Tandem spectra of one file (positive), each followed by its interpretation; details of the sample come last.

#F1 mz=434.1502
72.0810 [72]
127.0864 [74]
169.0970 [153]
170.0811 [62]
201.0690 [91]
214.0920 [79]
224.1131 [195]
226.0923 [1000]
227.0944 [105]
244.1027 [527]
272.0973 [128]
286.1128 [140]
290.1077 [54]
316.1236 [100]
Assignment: Precursor loses C6H10O5 to 272.0973. Small ions: 170.0811 C8H12NO3+, 169.0970 C8H13N2O2+, 127.0864 C6H11N2O+, 72.0810 C4H10N+. Retention time: 0.4 min.

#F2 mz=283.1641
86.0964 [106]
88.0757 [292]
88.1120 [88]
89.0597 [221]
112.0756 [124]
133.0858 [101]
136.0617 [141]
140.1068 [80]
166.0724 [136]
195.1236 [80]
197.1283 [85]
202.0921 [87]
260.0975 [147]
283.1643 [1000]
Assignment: Small ions: 166.0724 C6H8N5O+, 140.1068 C8H14NO+, 136.0617 C5H6N5+, 112.0756 C6H10NO+, 89.0597 C4H9O2+, 88.1120 C5H14N+, 88.0757 C4H10NO+, 86.0964 C5H12N+. Retention time: 0.5 min.

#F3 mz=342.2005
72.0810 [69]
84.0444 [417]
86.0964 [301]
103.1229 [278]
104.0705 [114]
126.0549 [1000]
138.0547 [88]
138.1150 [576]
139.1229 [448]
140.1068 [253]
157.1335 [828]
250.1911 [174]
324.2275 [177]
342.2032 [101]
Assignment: Small ions: 157.1335 C8H17N2O+, 140.1068 C8H14NO+, 139.1229 C8H15N2+, 138.0547 C7H8NO2+, 126.0549 C6H8NO2+, 104.0705 C4H10NO2+, 103.1229 C5H15N2+, 86.0964 C5H12N+, 84.0444 C4H6NO+, 72.0810 C4H10N+. Retention time: 0.5 min.

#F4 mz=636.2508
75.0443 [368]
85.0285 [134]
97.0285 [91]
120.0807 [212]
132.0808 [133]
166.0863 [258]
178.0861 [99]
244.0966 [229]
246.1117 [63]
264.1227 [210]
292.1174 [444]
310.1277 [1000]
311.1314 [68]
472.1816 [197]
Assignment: C27H42NO16+; most likely C27H41NO16 as [M+H]+. No structure assigned. Likely class: Organooxygen compounds. Retention time: 0.6 min.
Peak assignments: 472.1816 C21H30NO11+; 310.1277 C15H20NO6+; 292.1174 C15H18NO5+; 264.1227 C14H18NO4+; 246.1117 C14H16NO3+; 244.0966 C14H14NO3+; 178.0861 C10H12NO2+; 166.0863 C9H12NO2+; 132.0808 C9H10N+; 120.0807 C8H10N+; 97.0285 C5H5O2+; 85.0285 C4H5O2+; 75.0443 C3H7O2+

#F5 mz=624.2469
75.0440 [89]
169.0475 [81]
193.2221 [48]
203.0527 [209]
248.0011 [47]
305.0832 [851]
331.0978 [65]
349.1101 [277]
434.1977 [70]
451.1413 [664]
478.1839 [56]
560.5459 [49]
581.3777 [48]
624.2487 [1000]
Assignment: C24H43NNaO16+; most likely C24H43NO16 as [M+Na]+. No structure assigned. Another ion of the same compound would help confirm this. Retention time: 0.6 min.
Peak assignments: 624.2487 C24H43NNaO16+ (precursor); 451.1413 C16H28NaO13+; 434.1977 C17H33NNaO10+; 349.1101 C12H22NaO10+; 331.0978 C21H15O4+; 248.0011 C5H7NNaO9+; 203.0527 C6H12NaO6+; 169.0475 C6H10NaO4+; 75.0440 C3H7O2+

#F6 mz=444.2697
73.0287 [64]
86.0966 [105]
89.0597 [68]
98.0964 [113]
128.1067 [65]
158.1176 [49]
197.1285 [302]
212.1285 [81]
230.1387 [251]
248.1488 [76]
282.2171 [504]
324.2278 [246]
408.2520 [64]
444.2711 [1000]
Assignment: Tentative composition C21H38N3O7+. Retention time: 0.6 min.
Peak assignments: 444.2711 C21H38N3O7+ (precursor); 324.2278 C17H30N3O3+; 282.2171 C15H28N3O2+; 248.1488 C11H22NO5+; 230.1387 C11H20NO4+; 212.1285 C11H18NO3+; 197.1285 C10H17N2O2+; 158.1176 C8H16NO2+; 128.1067 C7H14NO+; 98.0964 C6H12N+; 89.0597 C4H9O2+; 86.0966 C5H12N+; 73.0287 C3H5O2+

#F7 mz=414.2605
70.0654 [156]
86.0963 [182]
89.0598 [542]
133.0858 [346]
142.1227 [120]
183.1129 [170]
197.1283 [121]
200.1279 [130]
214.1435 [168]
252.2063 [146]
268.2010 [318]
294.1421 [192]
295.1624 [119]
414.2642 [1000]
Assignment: Small ions: 142.1227 C8H16NO+, 89.0598 C4H9O2+, 86.0963 C5H12N+, 70.0654 C4H8N+. Candidate ion formulas, none certain: C20H36N3O6+, score 0.11. Retention time: 0.9 min.

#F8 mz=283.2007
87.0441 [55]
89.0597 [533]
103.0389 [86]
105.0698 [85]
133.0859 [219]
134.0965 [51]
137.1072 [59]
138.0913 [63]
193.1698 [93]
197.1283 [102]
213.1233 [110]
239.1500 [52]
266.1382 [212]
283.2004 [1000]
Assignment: Small ions: 138.0913 C8H12NO+, 137.1072 C8H13N2+, 134.0965 C9H12N+, 105.0698 C8H9+, 103.0389 C4H7O3+, 89.0597 C4H9O2+, 87.0441 C4H7O2+. Retention time: 0.9 min.

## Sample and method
Organism: Homo sapiens
Instrument: Q Exactive
Study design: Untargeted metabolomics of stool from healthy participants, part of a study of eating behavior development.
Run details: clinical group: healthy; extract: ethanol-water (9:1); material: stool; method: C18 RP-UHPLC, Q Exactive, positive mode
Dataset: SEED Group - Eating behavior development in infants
